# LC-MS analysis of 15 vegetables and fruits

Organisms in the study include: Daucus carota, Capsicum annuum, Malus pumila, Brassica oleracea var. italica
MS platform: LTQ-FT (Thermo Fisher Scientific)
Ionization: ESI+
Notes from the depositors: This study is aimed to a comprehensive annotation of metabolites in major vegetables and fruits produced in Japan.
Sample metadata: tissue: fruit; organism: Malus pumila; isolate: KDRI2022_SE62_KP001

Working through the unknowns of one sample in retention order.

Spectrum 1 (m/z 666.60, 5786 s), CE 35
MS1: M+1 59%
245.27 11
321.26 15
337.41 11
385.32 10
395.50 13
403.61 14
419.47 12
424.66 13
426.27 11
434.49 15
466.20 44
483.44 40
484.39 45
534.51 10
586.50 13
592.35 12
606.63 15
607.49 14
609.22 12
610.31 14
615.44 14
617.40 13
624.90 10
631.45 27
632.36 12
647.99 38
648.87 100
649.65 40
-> Tentative composition C41H80NO5+. The call may need more than this one scan.

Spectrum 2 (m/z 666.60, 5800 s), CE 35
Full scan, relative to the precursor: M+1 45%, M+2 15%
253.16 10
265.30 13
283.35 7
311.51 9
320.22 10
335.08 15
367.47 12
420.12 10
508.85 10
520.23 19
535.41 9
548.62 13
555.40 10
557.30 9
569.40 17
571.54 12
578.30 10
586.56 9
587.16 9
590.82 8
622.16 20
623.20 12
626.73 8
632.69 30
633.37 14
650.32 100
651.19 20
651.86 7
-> Tentative composition C41H80NO5+. The call may need more than this one scan.

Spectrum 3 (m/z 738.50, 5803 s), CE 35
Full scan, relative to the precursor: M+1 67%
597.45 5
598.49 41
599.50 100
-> Tentative composition C39H74NNaO8P+. The call may need more than this one scan. Confidence 0.74.

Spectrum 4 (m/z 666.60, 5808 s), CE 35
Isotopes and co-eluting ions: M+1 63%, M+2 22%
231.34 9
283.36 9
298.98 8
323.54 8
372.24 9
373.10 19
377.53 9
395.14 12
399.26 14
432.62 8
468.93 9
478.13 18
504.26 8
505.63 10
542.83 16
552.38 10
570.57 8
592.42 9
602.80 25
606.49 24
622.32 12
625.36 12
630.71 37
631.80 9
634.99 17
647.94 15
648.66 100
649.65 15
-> Tentative composition C41H80NO5+. The call may need more than this one scan.

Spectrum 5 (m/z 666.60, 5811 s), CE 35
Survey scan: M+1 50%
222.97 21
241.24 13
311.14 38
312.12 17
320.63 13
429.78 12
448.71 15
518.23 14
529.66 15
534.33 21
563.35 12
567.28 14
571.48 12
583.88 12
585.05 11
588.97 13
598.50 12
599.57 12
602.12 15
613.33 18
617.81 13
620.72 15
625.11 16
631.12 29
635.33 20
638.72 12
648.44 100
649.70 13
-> Tentative composition C41H80NO5+. The call may need more than this one scan.

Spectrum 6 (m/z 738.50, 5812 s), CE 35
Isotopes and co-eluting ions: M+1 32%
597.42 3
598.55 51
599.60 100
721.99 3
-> Tentative composition C41H73NO8P+. The call may need more than this one scan.

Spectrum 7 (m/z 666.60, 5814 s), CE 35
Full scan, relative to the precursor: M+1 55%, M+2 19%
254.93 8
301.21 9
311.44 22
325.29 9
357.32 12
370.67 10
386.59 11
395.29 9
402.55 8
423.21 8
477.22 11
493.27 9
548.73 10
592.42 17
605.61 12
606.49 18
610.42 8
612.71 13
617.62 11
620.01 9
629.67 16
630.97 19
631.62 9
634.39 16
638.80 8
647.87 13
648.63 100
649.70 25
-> Tentative composition C41H80NO5+. The call may need more than this one scan.

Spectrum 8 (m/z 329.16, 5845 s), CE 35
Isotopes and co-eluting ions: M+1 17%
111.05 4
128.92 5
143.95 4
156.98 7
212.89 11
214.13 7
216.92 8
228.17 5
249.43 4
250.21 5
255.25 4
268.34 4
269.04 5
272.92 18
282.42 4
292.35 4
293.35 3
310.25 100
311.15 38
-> Tentative composition C16H25O7+. The call may need more than this one scan.
